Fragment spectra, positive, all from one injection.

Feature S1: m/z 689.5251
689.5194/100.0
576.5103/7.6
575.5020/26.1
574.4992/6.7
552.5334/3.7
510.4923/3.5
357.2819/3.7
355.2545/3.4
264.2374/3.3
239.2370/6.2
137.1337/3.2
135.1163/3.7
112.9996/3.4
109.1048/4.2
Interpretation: Ion formula probably C37H74N2O7P+. A better scan would help confirm this. Confidence 0.68. Elutes at 833 s.
Peak assignments: 689.5194 C37H74N2O7P+ precursor | 576.5103 C33H71NO4P+ | 552.5334 C35H70NO3+ | 357.2819 C24H37O2+ | 239.2370 C16H31O+ | 137.1337 C10H17+ | 135.1163 C10H15+

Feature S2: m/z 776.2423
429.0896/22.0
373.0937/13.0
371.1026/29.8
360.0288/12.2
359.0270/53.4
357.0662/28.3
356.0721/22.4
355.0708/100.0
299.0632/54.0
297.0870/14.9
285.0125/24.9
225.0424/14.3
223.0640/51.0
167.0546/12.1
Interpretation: Likely siloxane background ion. Confidence 0.95. Elutes at 924 s.

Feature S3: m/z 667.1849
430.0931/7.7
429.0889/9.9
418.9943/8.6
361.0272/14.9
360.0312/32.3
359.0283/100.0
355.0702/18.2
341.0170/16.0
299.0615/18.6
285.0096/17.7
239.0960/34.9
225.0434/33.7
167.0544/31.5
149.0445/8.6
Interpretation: Likely siloxane background ion. Confidence 0.95. Elutes at 866 s.

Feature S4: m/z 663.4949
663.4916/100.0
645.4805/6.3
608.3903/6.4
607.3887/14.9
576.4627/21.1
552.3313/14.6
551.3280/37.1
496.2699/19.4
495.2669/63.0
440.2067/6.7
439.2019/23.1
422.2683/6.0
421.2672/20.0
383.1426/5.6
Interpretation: Ion formula probably C36H68N2NaO7+. A better scan would help confirm this. Some main peaks are unassigned, so the spectrum may be mixed. Elutes at 937 s.

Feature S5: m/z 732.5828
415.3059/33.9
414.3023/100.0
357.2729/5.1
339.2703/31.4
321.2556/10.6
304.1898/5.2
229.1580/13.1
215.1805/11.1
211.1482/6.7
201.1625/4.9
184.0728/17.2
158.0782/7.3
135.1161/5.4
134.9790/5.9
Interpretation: C44H78NO7+; most likely C44H77NO7 as [M+H]+. No structure assigned. Confidence 0.84. Elutes at 828 s.
Peak assignments: 414.3023 C26H40NO3+ | 339.2703 C24H35O+ | 321.2556 C24H33+ | 304.1898 C18H26NO3+ | 229.1580 C16H21O+ | 215.1805 C16H23+ | 211.1482 C16H19+ | 201.1625 C15H21+ | 135.1161 C10H15+
Chance of each structure for C44H77NO7 [M+H]+: CCCCCCC(O)CCCCCCCCCCC(=O)OC1CCC2(C)C(CCC3C2CC(O)C2(C)C(C(C)CCC(=O)NCC(=O)O)CCC32)C1 (in silico) 16% | not listed 84%

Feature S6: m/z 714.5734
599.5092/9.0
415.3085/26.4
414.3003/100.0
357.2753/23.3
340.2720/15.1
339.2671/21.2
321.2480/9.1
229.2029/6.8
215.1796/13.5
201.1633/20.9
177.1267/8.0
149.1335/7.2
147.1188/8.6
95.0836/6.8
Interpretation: C44H76NO6+; most likely C44H75NO6 as [M+H]+. No structure assigned. Likely class: Steroids and steroid derivatives. A better scan would help confirm this. Confidence 0.82. Elutes at 804 s.
Peak assignments: 414.3003 C26H40NO3+ | 357.2753 C24H37O2+ | 339.2671 C24H35O+ | 215.1796 C16H23+ | 201.1633 C15H21+ | 177.1267 C12H17O+ | 149.1335 C11H17+ | 95.0836 C7H11+

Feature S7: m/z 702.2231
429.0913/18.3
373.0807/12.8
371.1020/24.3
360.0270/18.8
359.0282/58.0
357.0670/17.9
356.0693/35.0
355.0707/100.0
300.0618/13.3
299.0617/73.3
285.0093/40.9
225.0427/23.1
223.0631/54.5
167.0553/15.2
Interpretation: Likely siloxane background ion. Confidence 0.95. Elutes at 866 s.

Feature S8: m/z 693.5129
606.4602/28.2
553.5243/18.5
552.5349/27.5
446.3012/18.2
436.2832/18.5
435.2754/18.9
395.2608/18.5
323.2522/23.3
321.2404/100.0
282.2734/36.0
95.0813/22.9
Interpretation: C42H70NaO6+; most likely C42H70O6 as [M+Na]+. No structure assigned. This ion alone may not settle the call. Confidence 0.75. Elutes at 883 s.
Peak assignments: 395.2608 C26H35O3+ | 323.2522 C18H36NaO3+

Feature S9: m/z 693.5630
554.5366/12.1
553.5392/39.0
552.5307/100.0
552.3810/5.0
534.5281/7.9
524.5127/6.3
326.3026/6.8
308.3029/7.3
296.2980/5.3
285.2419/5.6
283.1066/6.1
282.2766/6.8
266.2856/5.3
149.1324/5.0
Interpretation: Likely the lipid PE-Cer 35:0;O3 (C37H77N2O7P, [M+H]+). Confidence 0.88. Elutes at 839 s.
Peak assignments: 552.5307 C35H70NO3+ | 326.3026 C20H40NO2+ | 296.2980 C19H38NO+ | 282.2766 C18H36NO+ | 266.2856 C18H36N+ | 149.1324 C11H17+

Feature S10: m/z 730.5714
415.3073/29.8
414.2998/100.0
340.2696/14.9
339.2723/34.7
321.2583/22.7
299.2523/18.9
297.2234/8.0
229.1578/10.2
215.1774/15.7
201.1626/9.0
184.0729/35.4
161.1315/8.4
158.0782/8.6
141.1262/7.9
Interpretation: Ion formula probably C41H81NO7P+. Elutes at 840 s.
Peak assignments: 414.2998 C19H45NO6P+ | 297.2234 C21H29O+ | 229.1578 C16H21O+ | 215.1774 C16H23+ | 201.1626 C15H21+ | 184.0729 C5H15NO4P+ | 161.1315 C12H17+ | 141.1262 C9H17O+

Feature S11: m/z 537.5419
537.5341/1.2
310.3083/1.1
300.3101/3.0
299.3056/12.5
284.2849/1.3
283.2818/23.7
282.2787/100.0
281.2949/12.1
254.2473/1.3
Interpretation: Tentatively N-[2-(hexadecanoylamino)ethyl]hexadecanamide, CCCCCCCCCCCCCCCC(=O)NCCNC(=O)CCCCCCCCCCCCCCC or a related isomer (C34H68N2O2, [M+H]+). Likely class: Fatty Acyls. Confidence 0.51. Elutes at 915 s.
Peak assignments: 537.5341 C34H69N2O2+ precursor | 299.3056 C18H39N2O+ | 282.2787 C18H36NO+ | 281.2949 C18H37N2+
Chance of each structure for C34H68N2O2 [M+H]+: N-[2-(hexadecanoylamino)ethyl]hexadecanamide, CCCCCCCCCCCCCCCC(=O)NCCNC(=O)CCCCCCCCCCCCCCC 50% | not listed 50%

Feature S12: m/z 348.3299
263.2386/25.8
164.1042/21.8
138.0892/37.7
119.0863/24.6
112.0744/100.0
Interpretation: Ion formula probably C23H42NO+. A better scan would help confirm this. Confidence 0.66. Elutes at 847 s.
Peak assignments: 263.2386 C18H31O+ loss of C5H11N | 119.0863 C9H11+ | 112.0744 C6H10NO+

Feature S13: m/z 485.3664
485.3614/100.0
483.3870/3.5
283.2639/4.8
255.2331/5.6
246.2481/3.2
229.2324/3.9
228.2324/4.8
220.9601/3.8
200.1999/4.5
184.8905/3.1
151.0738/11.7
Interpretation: Ion formula probably C31H49O4+. A better scan would help confirm this. Elutes at 846 s.

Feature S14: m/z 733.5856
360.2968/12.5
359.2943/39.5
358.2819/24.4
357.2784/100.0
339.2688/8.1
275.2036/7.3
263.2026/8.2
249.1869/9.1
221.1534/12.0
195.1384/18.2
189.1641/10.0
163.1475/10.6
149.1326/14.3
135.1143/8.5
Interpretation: Ion formula probably C48H77O5+. Confidence 0.69. Elutes at 910 s.
Peak assignments: 359.2943 C24H39O2+ | 357.2784 C24H37O2+ | 339.2688 C24H35O+ | 275.2036 C18H27O2+ | 263.2026 C17H27O2+ | 249.1869 C16H25O2+ | 221.1534 C14H21O2+ | 195.1384 C12H19O2+ | 189.1641 C14H21+ | 163.1475 C12H19+ | 149.1326 C11H17+
Chance of each structure: CCC=CCC=CCC=CCC=CCC=CCCCCCCCC(=O)OC1CCC2(C)C(CCC3C2CC(O)C2(C)C(C(C)CCC(=O)O)CCC32)C1 as [M+H]+ 9% | CC(CCC(=O)O)C1CCC2C3CCC4CC(OC(=O)CCC(C)C5CCC6C7CCC8CC(O)CCC8(C)C7CC(O)C56C)CCC4(C)C3CCC12C as [M+H-H2O]+ 8% | CC(CCC(=O)OC1CCC2(C)C(C1)CC(O)C1C2CCC2(C)C(C(C)CCC(=O)O)CCC12)C1CCC2C3C(O)CC4CCCCC4(C)C3CCC12C as [M+H-H2O]+ 5% | CC(CCC(=O)OC1CCC2(C)C(CCC3C2CC(O)C2(C)C(C(C)CCC(=O)O)CCC32)C1)C1CCC2C3CCC4CC(O)CCC4(C)C3CCC12C as [M+H-H2O]+ 5% | CC(CCC(=O)OC1CCC2(C)C(C1)CC(O)C1C2CCC2(C)C(C(C)CCC(=O)O)CCC12)C1CCC2C3CCC4CC(O)CCC4(C)C3CCC12C as [M+H-H2O]+ (in silico) 4% | not listed 69%

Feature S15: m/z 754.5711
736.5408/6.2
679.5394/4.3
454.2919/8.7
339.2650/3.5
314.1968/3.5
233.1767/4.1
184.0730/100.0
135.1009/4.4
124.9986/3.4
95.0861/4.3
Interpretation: Ion formula probably C43H81NO7P+. Elutes at 829 s.
Peak assignments: 679.5394 C41H76O5P+ loss of C2H5NO2 | 454.2919 C21H45NO7P+ | 184.0730 C5H15NO4P+ | 135.1009 C6H15O3+ | 95.0861 C7H11+

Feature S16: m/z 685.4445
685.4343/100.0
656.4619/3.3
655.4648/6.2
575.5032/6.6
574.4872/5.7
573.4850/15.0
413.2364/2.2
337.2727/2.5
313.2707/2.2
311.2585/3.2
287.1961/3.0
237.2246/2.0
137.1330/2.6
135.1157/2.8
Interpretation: Ion formula probably C37H66O9P+. A better scan would help confirm this. Elutes at 938 s.

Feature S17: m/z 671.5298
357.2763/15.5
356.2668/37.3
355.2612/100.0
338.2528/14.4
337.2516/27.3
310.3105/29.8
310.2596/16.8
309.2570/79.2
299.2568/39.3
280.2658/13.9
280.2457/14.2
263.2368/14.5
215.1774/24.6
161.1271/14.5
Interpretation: C42H71O6+; most likely C42H70O6 as [M+H]+. No structure assigned. Likely class: Steroids and steroid derivatives. Confidence 0.88. Elutes at 883 s.
Peak assignments: 357.2763 C24H37O2+ | 355.2612 C24H35O2+ | 337.2516 C24H33O+ | 309.2570 C23H33+ | 299.2568 C18H35O3+ | 263.2368 C18H31O+ | 215.1774 C16H23+
Chance of each structure for C42H70O6 [M+H]+: CCCCCCC(O)CC=CCCCCCCCC(=O)OC1CCC2(C)C(CCC3C2CC(=O)C2(C)C(C(C)CCC(=O)O)CCC32)C1 (in silico) 13% | not listed 87%

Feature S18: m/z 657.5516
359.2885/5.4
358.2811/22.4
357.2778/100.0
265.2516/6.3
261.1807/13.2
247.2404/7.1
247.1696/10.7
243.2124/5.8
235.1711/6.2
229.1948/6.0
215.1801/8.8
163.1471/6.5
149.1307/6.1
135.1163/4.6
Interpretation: Ion formula probably C42H73O5+. A better scan would help confirm this. Confidence 0.83. Elutes at 882 s.
Peak assignments: 357.2778 C24H37O2+ | 265.2516 C18H33O+ | 247.2404 C18H31+ | 247.1696 C16H23O2+ | 243.2124 C18H27+ | 235.1711 C15H23O2+ | 229.1948 C17H25+ | 215.1801 C16H23+ | 163.1471 C12H19+ | 149.1307 C11H17+ | 135.1163 C10H15+
Chance of each structure for C42H72O5 [M+H]+: CCCCCCCCC=CCCCCCCCC(=O)OC1CCC2(C)C(CCC3C2CC(O)C2(C)C(C(C)CCC(=O)O)CCC32)C1 11% | CCCCCCCCC=CCCCCCCCC(=O)OC1CCC2(C)C(C1)CC(O)C1C2CCC2(C)C(C(C)CCC(=O)O)CCC12 (in silico) 8% | CCCCCCCCC=CCCCCCCCC(=O)OC1CC2CC(O)CCC2(C)C2CCC3(C)C(C(C)CCC(=O)O)CCC3C12 3% | not listed 78%

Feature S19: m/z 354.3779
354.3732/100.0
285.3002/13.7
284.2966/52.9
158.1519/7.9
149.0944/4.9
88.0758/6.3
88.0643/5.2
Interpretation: C23H48NO+; most likely C23H47NO as [M+H]+. No structure assigned. Likely class: Fatty Acyls. Confidence 0.98. Elutes at 868 s.
Peak assignments: 354.3732 C23H48NO+ precursor | 284.2966 C18H38NO+ loss of C5H10 | 88.0758 C4H10NO+
Chance of each structure for C23H47NO [M+H]+: amylamine-C18:0, CCCCCCCCCCCCCCCCCC(=O)NCCCCC 30% | N-(3-methylbutyl)octadecanamide, CCCCCCCCCCCCCCCCCC(=O)NCCC(C)C 14% | CCCCCNC(=O)CCCCCCCCCCCCCCC(C)C (in silico) 5% | CCCCCCCCCCCCCCCCCC(=O)NCC(C)CC (in silico) 4% | not listed 47%

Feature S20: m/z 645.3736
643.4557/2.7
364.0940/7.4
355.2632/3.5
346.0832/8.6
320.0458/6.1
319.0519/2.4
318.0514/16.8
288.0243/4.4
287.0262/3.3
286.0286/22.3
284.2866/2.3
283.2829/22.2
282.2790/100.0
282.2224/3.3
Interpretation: C36H54ClN2O6+; most likely C36H53ClN2O6 as [M+H]+. No structure assigned. A better scan would help confirm this. Confidence 0.74. Elutes at 814 s.
Peak assignments: 364.0940 C18H19ClNO5+ | 288.0243 C11H11ClNO6+ | 282.2790 C18H36NO+
Chance of each structure for C36H53ClN2O6 [M+H]+: CCCCCCCCCCCCCCCC(=O)NCCOCc1nc(C)c(C(=O)OC)c(-c2ccccc2Cl)c1C(=O)OCC (in silico) 17% | not listed 83%

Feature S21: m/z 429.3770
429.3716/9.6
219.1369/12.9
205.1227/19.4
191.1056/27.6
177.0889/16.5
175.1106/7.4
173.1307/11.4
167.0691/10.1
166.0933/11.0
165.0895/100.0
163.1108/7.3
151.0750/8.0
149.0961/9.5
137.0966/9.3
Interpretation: Ion formula probably C29H49O2+. Confidence 0.56. Elutes at 947 s.
Peak assignments: 429.3716 C29H49O2+ precursor | 219.1369 C14H19O2+ | 205.1227 C13H17O2+ | 191.1056 C12H15O2+ | 177.0889 C11H13O2+ | 175.1106 C12H15O+ | 173.1307 C13H17+ | 165.0895 C10H13O2+ | 163.1108 C11H15O+ | 151.0750 C9H11O2+ | 149.0961 C10H13O+ | 137.0966 C9H13O+

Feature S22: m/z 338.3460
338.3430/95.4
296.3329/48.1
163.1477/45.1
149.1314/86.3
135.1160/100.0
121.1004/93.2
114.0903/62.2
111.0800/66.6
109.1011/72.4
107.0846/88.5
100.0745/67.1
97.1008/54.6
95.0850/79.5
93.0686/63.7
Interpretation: C22H44NO+; most likely C22H43NO as [M+H]+. No structure assigned. Confidence 0.97. Elutes at 821 s.
Peak assignments: 338.3430 C22H44NO+ precursor | 296.3329 C20H42N+ loss of C2H2O | 163.1477 C12H19+ | 149.1314 C11H17+ | 135.1160 C10H15+ | 121.1004 C9H13+ | 114.0903 C6H12NO+ | 111.0800 C7H11O+ | 109.1011 C8H13+ | 107.0846 C8H11+ | 100.0745 C5H10NO+ | 97.1008 C7H13+ | 95.0850 C7H11+ | 93.0686 C7H9+

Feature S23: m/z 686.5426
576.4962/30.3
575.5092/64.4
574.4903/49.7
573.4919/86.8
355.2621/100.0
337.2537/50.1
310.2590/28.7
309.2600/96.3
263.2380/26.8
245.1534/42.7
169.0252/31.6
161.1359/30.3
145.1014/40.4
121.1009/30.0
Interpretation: Ion formula probably C42H72NO6+. A better scan would help confirm this. Confidence 0.88. Elutes at 947 s.
Peak assignments: 576.4962 C36H66NO4+ | 573.4919 C37H65O4+ | 355.2621 C24H35O2+ | 337.2537 C24H33O+ | 309.2600 C23H33+ | 263.2380 C18H31O+ | 245.1534 C16H21O2+ | 145.1014 C11H13+ | 121.1009 C9H13+

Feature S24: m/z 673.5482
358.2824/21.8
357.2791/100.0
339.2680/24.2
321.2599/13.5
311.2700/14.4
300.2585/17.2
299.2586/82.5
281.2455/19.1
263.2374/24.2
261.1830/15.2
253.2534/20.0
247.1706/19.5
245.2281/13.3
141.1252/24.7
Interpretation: Tentatively CCCCCCCCC=CCCCCCCCC(=O)OC1CCC2(C)C(C1)CC(O)C1C2CC(O)C2(C)C(C(C)CCC(=O)O)CCC12 or a related isomer (C42H72O6, [M+H]+). Confidence 0.59. Elutes at 915 s.
Peak assignments: 357.2791 C24H37O2+ | 339.2680 C24H35O+ | 311.2700 C23H35+ | 299.2586 C18H35O3+ | 281.2455 C18H33O2+ | 263.2374 C18H31O+ | 261.1830 C17H25O2+ | 253.2534 C17H33O+ | 247.1706 C16H23O2+ | 245.2281 C18H29+

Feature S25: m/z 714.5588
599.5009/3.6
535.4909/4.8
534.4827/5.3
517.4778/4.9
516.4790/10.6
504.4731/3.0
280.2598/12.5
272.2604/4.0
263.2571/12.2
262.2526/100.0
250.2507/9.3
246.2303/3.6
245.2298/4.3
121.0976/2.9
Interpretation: C40H76NO9+; most likely C40H75NO9 as [M+H]+. No structure assigned. Likely class: Sphingolipids. Confidence 0.97. Elutes at 854 s.
Peak assignments: 535.4909 C38H63O+ | 534.4827 C34H64NO3+ | 516.4790 C34H62NO2+ | 272.2604 C16H34NO2+ | 262.2526 C18H32N+ | 250.2507 C17H32N+

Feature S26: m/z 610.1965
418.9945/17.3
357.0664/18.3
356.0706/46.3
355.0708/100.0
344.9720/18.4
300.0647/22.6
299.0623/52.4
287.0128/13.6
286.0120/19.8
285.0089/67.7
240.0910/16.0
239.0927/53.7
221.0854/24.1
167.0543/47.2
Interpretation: Likely siloxane background ion. Confidence 0.95. Elutes at 869 s.

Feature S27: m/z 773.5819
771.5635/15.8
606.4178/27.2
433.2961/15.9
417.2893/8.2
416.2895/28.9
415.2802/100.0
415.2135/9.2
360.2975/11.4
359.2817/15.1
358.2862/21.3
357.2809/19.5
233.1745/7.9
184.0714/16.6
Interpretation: Ion formula probably C42H82N2O8P+. A better scan would help confirm this. Confidence 0.71. Elutes at 911 s.
Peak assignments: 606.4178 C31H61NO8P+ | 357.2809 C24H37O2+ | 233.1745 C12H25O4+ | 184.0714 C5H15NO4P+

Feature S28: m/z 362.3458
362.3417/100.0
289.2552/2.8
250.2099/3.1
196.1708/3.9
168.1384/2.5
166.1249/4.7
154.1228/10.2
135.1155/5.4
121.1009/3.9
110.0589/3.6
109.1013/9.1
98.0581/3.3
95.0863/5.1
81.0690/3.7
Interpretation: Ion formula probably C24H44NO+. A better scan would help confirm this. Confidence 0.81. Elutes at 803 s.
Peak assignments: 362.3417 C24H44NO+ precursor | 289.2552 C20H33O+ loss of C4H11N | 196.1708 C12H22NO+ | 168.1384 C10H18NO+ | 154.1228 C9H16NO+ | 135.1155 C10H15+ | 121.1009 C9H13+ | 110.0589 C6H8NO+ | 109.1013 C8H13+ | 98.0581 C5H8NO+ | 95.0863 C7H11+ | 81.0690 C6H9+

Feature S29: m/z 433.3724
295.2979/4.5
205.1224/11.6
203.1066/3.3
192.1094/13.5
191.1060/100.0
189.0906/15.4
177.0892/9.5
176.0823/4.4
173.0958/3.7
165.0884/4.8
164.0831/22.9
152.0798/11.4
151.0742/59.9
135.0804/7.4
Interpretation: Ion formula probably C28H49O3+. Confidence 0.62. Elutes at 833 s.
Peak assignments: 295.2979 C20H39O+ | 205.1224 C13H17O2+ | 191.1060 C12H15O2+ | 189.0906 C12H13O2+ | 177.0892 C11H13O2+ | 151.0742 C9H11O2+ | 135.0804 C9H11O+
Chance of each structure for C28H48O3 [M+H]+: 13'-Hydroxy-gamma-tocopherol, Cc1c(O)cc2c(c1C)OC(C)(CCCC(C)CCCC(C)CCCC(C)CO)CC2 10% | Cc1c(O)cc2c(c1C)OC(C)(CCCC(C)CCCC(C)CCCC(C)C)C(O)C2 (in silico) 3% | Cc1cc(O)c(C)c2c1OC(C)(CCCC(C)CCCC(C)CCCC(C)CO)CC2 (in silico) 3% | not listed 84%

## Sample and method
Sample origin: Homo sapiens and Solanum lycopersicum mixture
Instrument: maXis
Extract: 70/30 methanol/water, SPE Oasis HLB
Material: mixture of human serum (NIST SRM 1950), human fecal extracts and tomato seedling extract
Serum percent: 0
Dataset: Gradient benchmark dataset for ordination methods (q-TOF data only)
